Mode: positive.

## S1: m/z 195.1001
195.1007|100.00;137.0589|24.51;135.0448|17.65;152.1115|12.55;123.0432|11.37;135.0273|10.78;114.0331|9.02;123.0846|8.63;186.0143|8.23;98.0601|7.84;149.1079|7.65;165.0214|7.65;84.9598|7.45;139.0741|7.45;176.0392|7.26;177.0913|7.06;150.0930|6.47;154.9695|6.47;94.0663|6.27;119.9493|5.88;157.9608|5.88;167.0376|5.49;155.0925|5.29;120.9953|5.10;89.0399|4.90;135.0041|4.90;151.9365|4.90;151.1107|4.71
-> Best ion formula, uncertain: C9H16NaO3+. This scan alone may not settle the call. Eluted at 35 s.

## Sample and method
Species: Eggerthella lenta
Mass spectrometer: maXis
Preparation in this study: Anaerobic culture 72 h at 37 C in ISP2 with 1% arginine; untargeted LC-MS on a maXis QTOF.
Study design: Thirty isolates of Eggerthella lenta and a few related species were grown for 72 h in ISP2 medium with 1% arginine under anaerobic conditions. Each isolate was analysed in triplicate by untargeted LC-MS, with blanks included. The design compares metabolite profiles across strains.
Method: maXis
Strain: W1BHI6
Medium: ISP2 with 1% arginine
Time: 72 h
Setting: anaerobic, 37 C
Study: UCSF E lenta cultures of 30 isolates
Tags: culture
